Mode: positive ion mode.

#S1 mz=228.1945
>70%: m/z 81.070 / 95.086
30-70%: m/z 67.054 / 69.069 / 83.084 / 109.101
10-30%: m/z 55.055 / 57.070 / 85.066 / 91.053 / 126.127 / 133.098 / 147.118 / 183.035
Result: Likely formula C13H25NO2 ([M+H]+, ion C13H26NO2+). Observed at 6325 s.
Peak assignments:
- 55.055 C4H7+
- 57.070 C4H9+
- 67.054 C5H7+
- 69.069 C5H9+
- 81.070 C6H9+
- 95.086 C7H11+
- 109.101 C8H13+
- 126.127 C8H16N+

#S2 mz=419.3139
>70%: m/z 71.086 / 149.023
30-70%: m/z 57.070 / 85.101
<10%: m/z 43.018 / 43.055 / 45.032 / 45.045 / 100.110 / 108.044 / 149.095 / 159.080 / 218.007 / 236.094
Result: Tentative formulas, best first: C26H43O4+ 0.87. If C26H43O4+: fragments: 159.080 C11H11O+, 149.095 C10H13O+, 149.023 C8H5O3+, 85.101 C6H13+, 71.086 C5H11+, 57.070 C4H9+, 43.055 C3H7+, 43.018 C2H3O+. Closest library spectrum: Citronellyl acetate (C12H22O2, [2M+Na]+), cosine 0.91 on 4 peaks; too weak to name it. Observed at 6327 s.

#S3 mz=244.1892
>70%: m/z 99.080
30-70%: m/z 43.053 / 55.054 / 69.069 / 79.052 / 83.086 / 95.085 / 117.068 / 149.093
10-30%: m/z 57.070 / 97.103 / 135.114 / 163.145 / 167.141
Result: Ion formula probably C13H26NO3+. Observed at 6328 s.
Peak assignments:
- 43.053 C3H7+
- 55.054 C4H7+
- 57.070 C4H9+
- 69.069 C5H9+
- 83.086 C6H11+
- 95.085 C7H11+
- 99.080 C6H11O+

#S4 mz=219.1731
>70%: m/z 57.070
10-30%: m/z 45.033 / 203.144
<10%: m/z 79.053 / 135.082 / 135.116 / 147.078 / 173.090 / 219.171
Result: Likely formula C15H22O ([M+H]+, ion C15H23O+). Observed at 6343 s.
Possible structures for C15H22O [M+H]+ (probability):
- 3,5-Di-tert-butylbenzaldehyde, CC(C)(C)c1cc(C=O)cc(C(C)(C)C)c1 0.31
- other 0.69
Peak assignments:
- 45.033 C2H5O+
- 57.070 C4H9+
- 79.053 C6H7+
- 135.116 C10H15+ loss of C5H8O
- 203.144 C14H19O+ loss of CH4

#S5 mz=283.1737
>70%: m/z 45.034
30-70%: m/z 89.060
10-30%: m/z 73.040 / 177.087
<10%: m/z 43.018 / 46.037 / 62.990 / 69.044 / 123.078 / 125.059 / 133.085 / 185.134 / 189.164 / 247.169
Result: [M+H]+ of C12H26O7, probably Hexaethylene glycol, OCCOCCOCCOCCOCCOCCO. Likely class: Organooxygen compounds. This scan alone may not settle the call. Observed at 6348 s.
Possible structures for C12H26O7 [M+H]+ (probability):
- Hexaethylene glycol, OCCOCCOCCOCCOCCOCCO 0.71
- other 0.29
Peak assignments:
- 43.018 C2H3O+
- 45.034 C2H5O+
- 89.060 C4H9O2+
- 125.059 C7H9O2+
- 133.085 C6H13O3+

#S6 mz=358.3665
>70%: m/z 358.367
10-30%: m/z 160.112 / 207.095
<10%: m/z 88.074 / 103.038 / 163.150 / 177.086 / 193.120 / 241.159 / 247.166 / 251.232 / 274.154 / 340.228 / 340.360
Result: Ion formula probably C22H48NO2+. Observed at 6357 s.

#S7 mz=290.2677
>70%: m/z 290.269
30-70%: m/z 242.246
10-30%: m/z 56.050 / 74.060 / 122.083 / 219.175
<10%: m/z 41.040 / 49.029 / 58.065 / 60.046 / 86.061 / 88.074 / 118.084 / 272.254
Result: Tentatively N,N-bis(2-hydroxyethyl)dodecan-1-amine oxide, CCCCCCCCCCCC[N+]([O-])(CCO)CCO or a related isomer (C16H35NO3, [M+H]+). Observed at 6365 s.
Possible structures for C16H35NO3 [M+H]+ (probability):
- N,N-bis(2-hydroxyethyl)dodecan-1-amine oxide, CCCCCCCCCCCC[N+]([O-])(CCO)CCO 0.30
- other 0.70
Peak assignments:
- 41.040 C3H5+
- 49.029 CH5O2+
- 56.050 C3H6N+
- 58.065 C3H8N+
- 74.060 C3H8NO+
- 242.246 C15H32NO+ loss of CH4O2
- 290.269 precursor

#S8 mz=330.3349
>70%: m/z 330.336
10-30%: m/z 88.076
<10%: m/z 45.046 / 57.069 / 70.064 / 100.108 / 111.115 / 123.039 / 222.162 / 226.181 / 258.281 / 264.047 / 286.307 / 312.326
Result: Ion formula probably C20H44NO2+. This scan alone may not settle the call. Observed at 6366 s.

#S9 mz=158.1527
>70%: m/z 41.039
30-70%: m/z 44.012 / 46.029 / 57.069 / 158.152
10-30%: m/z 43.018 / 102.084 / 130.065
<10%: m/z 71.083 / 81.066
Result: Likely formula C9H19NO ([M+H]+, ion C9H20NO+). Observed at 6367 s.
Peak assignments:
- 41.039 C3H5+
- 43.018 C2H3O+
- 46.029 CH4NO+
- 57.069 C4H9+
- 158.152 precursor

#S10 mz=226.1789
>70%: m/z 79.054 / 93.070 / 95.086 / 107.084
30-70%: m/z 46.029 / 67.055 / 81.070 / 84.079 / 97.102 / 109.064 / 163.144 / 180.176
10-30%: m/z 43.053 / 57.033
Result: Likely formula C13H23NO2 ([M+H]+, ion C13H24NO2+). Observed at 6367 s.
Peak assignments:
- 46.029 CH4NO+
- 57.033 C3H5O+
- 67.055 C5H7+
- 79.054 C6H7+
- 81.070 C6H9+
- 93.070 C7H9+
- 95.086 C7H11+
- 97.102 C7H13+
- 107.084 C8H11+
- 109.064 C7H9O+

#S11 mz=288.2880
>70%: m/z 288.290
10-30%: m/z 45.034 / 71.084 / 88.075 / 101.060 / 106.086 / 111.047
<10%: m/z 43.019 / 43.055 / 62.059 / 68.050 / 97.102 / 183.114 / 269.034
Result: Ion formula probably C17H38NO2+. Observed at 6379 s.
Possible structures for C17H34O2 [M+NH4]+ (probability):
- FA 17:0, CCCCCCCCCCCCCCCCC(=O)O 0.26
- Methyl hexadecanoate, CCCCCCCCCCCCCCCC(=O)OC 0.10
- other 0.64
Peak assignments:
- 43.019 C2H3O+
- 43.055 C3H7+
- 45.034 C2H5O+
- 62.059 C2H8NO+
- 68.050 C4H6N+
- 71.084 C5H11+
- 88.075 C4H10NO+
- 97.102 C7H13+
- 101.060 C5H9O2+
- 106.086 C4H12NO2+
- 288.290 precursor

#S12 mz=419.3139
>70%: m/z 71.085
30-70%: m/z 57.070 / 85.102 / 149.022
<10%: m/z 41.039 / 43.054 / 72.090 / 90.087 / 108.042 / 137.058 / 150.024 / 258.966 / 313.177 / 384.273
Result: Tentative formulas, best first: C26H43O4+ 0.82. The first would be C26H42O4 as [M+H]+. If C26H43O4+: assigned ions: 149.022 C8H5O3+, 85.102 C6H13+, 71.085 C5H11+, 57.070 C4H9+, 43.054 C3H7+, 41.039 C3H5+. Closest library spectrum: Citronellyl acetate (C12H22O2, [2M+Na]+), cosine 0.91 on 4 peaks; too weak to name it. Observed at 6399 s.

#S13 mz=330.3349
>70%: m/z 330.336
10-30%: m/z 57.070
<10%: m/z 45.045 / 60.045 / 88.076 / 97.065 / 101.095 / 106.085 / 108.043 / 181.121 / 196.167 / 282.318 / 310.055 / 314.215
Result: Ion formula probably C20H44NO2+. Observed at 6402 s.

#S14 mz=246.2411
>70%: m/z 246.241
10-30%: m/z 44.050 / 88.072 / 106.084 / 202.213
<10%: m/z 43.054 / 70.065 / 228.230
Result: Ion formula probably C14H32NO2+. Observed at 6404 s.

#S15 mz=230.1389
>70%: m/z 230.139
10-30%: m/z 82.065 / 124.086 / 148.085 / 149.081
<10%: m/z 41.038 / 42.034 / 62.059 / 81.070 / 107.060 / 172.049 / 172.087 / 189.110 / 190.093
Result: The ion is C12H16N5+. Observed at 6408 s.
Peak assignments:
- 41.038 C3H5+
- 42.034 C2H4N+
- 81.070 C6H9+
- 82.065 C5H8N+
- 107.060 C6H7N2+
- 124.086 C6H10N3+
- 172.087 C10H10N3+ loss of C2H6N2
- 230.139 precursor

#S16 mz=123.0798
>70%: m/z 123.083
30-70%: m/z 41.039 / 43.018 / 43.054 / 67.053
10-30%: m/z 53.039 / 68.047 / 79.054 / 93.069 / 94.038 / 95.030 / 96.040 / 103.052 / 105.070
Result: Losses from the precursor: H2O to 105.070, CH2O to 93.069. Small ions: 105.070 C8H9+, 79.054 C6H7+, 53.039 C4H5+, 43.054 C3H7+, 43.018 C2H3O+, 41.039 C3H5+. Observed at 6416 s.

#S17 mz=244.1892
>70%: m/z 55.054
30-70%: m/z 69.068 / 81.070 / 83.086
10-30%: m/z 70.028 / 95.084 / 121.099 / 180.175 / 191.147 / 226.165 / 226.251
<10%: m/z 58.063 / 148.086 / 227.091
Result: Ion formula probably C13H26NO3+. Another ion of the same compound would help confirm this. Observed at 6423 s.
Peak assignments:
- 55.054 C4H7+
- 70.028 C3H4NO+
- 81.070 C6H9+
- 83.086 C6H11+
- 180.175 C12H22N+ loss of CH2O2 + H2O

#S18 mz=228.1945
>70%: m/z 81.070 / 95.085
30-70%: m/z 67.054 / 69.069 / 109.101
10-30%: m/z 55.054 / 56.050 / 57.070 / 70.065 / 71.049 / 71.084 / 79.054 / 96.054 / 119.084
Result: Likely formula C13H25NO2 ([M+H]+, ion C13H26NO2+). Likely class: Fatty Acyls. Observed at 6427 s.
Peak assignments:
- 55.054 C4H7+
- 56.050 C3H6N+
- 57.070 C4H9+
- 67.054 C5H7+
- 69.069 C5H9+
- 70.065 C4H8N+
- 71.049 C4H7O+
- 71.084 C5H11+
- 79.054 C6H7+
- 81.070 C6H9+
- 95.085 C7H11+
- 109.101 C8H13+

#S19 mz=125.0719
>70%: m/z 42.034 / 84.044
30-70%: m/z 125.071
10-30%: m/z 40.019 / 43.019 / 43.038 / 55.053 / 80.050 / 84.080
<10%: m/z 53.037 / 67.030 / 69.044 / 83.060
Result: Losses from the precursor: CH3NO to 80.050. Small ions: 84.044 C4H6NO+, 80.050 C5H6N+, 69.044 C3H5N2+, 55.053 C4H7+, 43.019 C2H3O+, 42.034 C2H4N+, 40.019 C2H2N+. Observed at 6453 s.

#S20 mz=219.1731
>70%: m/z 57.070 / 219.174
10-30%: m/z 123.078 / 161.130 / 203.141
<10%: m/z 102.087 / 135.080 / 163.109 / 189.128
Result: The ion is C15H23O+. This scan alone may not settle the call. Observed at 6457 s.
Possible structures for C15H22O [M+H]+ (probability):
- C=C1C=C(C(C)(C)C)C(=O)C(C(C)(C)C)=C1 0.16
- 3,5-Di-tert-butylbenzaldehyde, CC(C)(C)c1cc(C=O)cc(C(C)(C)C)c1 0.04
- other 0.80
Peak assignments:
- 57.070 C4H9+
- 135.080 C9H11O+ loss of C6H12
- 219.174 precursor

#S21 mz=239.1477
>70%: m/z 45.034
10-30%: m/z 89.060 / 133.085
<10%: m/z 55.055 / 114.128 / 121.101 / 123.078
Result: [M+H]+ of C10H22O6; probably pentaethylene glycol, OCCOCCOCCOCCOCCO or a near isomer. Likely class: Organooxygen compounds. Observed at 6458 s.
Possible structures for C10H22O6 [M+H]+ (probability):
- pentaethylene glycol, OCCOCCOCCOCCOCCO 0.33
- other 0.67
Peak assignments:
- 45.034 C2H5O+
- 89.060 C4H9O2+
- 133.085 C6H13O3+

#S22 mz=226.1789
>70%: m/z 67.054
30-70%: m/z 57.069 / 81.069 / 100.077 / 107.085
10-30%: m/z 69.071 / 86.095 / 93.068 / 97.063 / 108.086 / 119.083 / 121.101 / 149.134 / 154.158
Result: Likely formula C13H23NO2 ([M+H]+, ion C13H24NO2+). Observed at 6468 s.
Peak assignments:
- 57.069 C4H9+
- 67.054 C5H7+
- 69.071 C5H9+
- 81.069 C6H9+
- 107.085 C8H11+
- 121.101 C9H13+
- 154.158 C10H20N+ loss of C3H4O2

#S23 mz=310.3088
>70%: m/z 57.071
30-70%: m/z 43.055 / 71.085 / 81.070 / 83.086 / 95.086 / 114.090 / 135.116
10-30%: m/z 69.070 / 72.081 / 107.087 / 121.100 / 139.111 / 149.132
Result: A weak lead: FA 20:1 amide, C20H39NO, [M+H]+. Observed at 6509 s.
Peak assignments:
- 43.055 C3H7+
- 57.071 C4H9+
- 69.070 C5H9+
- 71.085 C5H11+
- 72.081 C4H10N+
- 81.070 C6H9+
- 83.086 C6H11+
- 95.086 C7H11+
- 114.090 C6H12NO+
- 121.100 C9H13+
- 135.116 C10H15+
- 139.111 C9H15O+
- 149.132 C11H17+

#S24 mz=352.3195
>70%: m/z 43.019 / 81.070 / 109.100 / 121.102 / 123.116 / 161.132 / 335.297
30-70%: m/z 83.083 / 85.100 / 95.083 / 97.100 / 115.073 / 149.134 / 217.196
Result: Ion formula probably C22H42NO2+. Observed at 6517 s.

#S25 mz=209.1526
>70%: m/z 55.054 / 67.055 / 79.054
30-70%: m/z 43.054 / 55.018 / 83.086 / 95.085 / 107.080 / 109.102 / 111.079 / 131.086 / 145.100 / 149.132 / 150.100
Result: Likely formula C13H20O2 ([M+H]+, ion C13H21O2+). Observed at 6526 s.
Peak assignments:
- 43.054 C3H7+
- 55.018 C3H3O+
- 55.054 C4H7+
- 67.055 C5H7+
- 79.054 C6H7+
- 83.086 C6H11+
- 95.085 C7H11+
- 131.086 C10H11+ loss of C3H10O2
- 145.100 C11H13+ loss of C2H8O2
- 149.132 C11H17+ loss of C2H4O2

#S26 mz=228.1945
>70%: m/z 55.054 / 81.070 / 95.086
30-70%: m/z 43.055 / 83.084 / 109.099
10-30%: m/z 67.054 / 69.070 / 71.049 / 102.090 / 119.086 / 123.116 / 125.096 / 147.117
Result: Likely formula C13H25NO2 ([M+H]+, ion C13H26NO2+). Observed at 6530 s.
Peak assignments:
- 43.055 C3H7+
- 55.054 C4H7+
- 67.054 C5H7+
- 69.070 C5H9+
- 71.049 C4H7O+
- 81.070 C6H9+
- 83.084 C6H11+
- 95.086 C7H11+
- 102.090 C5H12NO+
- 119.086 C9H11+
- 123.116 C9H15+
- 125.096 C8H13O+
- 147.117 C11H15+ loss of C2H11NO2

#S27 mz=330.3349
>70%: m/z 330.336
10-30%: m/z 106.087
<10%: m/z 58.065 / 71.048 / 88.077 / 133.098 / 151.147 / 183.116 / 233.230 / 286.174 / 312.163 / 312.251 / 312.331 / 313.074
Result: The ion is C20H44NO2+. Observed at 6545 s.

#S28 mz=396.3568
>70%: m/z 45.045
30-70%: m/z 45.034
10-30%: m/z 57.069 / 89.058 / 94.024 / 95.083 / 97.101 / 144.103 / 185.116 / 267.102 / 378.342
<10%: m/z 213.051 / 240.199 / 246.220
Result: Small ions: 144.103 C7H14NO2+, 97.101 C7H13+, 57.069 C4H9+, 45.034 C2H5O+. Tentative formulas, best first: C23H46N3O2+ 0.35. Observed at 6549 s.

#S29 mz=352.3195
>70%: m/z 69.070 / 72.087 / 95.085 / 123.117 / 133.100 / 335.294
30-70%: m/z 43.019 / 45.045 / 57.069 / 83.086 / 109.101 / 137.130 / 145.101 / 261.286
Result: Ion formula probably C22H42NO2+. Observed at 6553 s.
Peak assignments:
- 43.019 C2H3O+
- 57.069 C4H9+
- 69.070 C5H9+
- 83.086 C6H11+
- 95.085 C7H11+
- 109.101 C8H13+
- 123.117 C9H15+
- 133.100 C10H13+
- 145.101 C11H13+
- 335.294 C22H39O2+ loss of NH3

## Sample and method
Organism or sample type: Homo sapiens
Mass spectrometer: 6545 Q-TOF LC/MS
Dose: 12 uL injection
Project: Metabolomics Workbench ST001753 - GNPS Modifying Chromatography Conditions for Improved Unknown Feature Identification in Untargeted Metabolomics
